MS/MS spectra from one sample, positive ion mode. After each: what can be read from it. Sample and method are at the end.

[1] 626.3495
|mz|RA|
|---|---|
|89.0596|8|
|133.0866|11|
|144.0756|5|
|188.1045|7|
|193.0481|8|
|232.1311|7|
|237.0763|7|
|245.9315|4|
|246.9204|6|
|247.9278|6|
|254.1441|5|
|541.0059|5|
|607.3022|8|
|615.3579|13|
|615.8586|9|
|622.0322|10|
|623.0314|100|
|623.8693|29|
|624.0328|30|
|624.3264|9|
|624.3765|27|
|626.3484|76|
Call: Tentative composition C30H53NNaO11+. Another ion of the same compound would help confirm this. Much of the strong signal is not assigned to this ion. Retention 217 s.

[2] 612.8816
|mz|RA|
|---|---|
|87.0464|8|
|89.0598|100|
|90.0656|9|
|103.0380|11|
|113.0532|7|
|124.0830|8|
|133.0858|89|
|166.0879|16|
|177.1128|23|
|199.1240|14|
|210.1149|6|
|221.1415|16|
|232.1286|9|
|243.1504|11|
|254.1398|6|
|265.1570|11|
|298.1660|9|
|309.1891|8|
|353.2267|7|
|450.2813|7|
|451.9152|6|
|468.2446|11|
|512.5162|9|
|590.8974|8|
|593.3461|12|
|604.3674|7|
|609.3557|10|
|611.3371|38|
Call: By mass alone: 103.0380 C4H7O3+, 89.0598 C4H9O2+. Possible markers: 89.0598 (polyethylene glycol unit). No formula scored well. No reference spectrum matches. Retention 218 s.

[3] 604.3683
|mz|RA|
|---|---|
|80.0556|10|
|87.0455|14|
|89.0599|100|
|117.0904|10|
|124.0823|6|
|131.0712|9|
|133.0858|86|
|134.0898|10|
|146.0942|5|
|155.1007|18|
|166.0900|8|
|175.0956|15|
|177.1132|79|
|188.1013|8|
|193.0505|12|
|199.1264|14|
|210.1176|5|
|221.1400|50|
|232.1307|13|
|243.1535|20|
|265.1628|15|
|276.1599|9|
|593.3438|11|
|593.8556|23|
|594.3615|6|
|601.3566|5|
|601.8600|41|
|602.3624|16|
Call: Tentative composition C30H54NO11+. This scan alone may not settle the call. Retention 217 s.
Annotated peaks: 89.0599 C4H9O2+; 117.0904 C6H13O2+; 133.0858 C6H13O3+; 175.0956 C8H15O4+; 221.1400 C13H19NO2+•; 265.1628 C12H25O6+; 276.1599 C16H22NO3+

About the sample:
Organism or sample type: Homo sapiens
Mass spectrometer: maXis impact HD
Material: stool (fecal swab)
Method: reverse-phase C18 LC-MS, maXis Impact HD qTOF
Extract: 90% ethanol-water
Project: American Gut Phase 1 - Metabolomics
